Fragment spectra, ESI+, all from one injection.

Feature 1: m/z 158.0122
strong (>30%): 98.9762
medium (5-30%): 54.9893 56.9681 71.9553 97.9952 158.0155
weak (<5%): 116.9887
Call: Reads as inorganic or metal-containing ion. Estimated probability 0.80. Retention time: 530 s.

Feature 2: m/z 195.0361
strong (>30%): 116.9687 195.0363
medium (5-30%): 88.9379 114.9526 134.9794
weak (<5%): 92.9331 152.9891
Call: Reads as inorganic or metal-containing ion. Estimated probability 0.80. Retention time: 530 s.

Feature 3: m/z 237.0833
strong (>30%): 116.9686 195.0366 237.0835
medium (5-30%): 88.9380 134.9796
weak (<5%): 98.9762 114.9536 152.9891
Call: Probably not a sample metabolite as such: calcium adduct ion, CaC8H21O3S+. Estimated probability 0.93. Retention time: 530 s.

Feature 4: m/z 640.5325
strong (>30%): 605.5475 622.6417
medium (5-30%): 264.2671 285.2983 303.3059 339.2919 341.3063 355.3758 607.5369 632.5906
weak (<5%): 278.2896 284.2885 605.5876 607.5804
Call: Reads as inorganic or metal-containing ion. A better scan would help confirm this. Estimated probability 0.78. Retention time: 535 s.

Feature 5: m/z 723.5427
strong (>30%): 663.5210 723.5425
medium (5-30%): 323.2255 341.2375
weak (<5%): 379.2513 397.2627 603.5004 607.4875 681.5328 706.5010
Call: Mass differences fit C2H4O2 to 663.5210. Tentative formulas, best first: C41H76N2O6P+ (score 0.21, explains 100%). Retention time: 536 s.

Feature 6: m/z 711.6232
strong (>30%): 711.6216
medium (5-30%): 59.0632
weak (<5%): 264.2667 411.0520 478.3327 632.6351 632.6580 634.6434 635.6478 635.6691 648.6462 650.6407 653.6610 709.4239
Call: Ion formula probably C42H83N2O6+. Another ion of the same compound would help confirm this. Retention time: 543 s.

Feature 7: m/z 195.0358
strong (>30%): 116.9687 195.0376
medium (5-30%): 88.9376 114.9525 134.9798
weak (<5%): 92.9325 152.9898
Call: Reads as inorganic or metal-containing ion. Estimated probability 0.80. Retention time: 552 s.

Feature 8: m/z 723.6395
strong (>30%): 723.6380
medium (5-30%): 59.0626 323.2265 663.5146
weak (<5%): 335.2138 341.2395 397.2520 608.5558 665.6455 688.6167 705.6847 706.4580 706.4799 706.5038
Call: Ion formula probably C47H83N2O3+. Another ion of the same compound would help confirm this. Retention time: 556 s.

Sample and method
Organism: Homo sapiens
Sample metadata: clinical group: bipolar disorder (type I); method: positive mode QTOF; material: fasted plasma
Data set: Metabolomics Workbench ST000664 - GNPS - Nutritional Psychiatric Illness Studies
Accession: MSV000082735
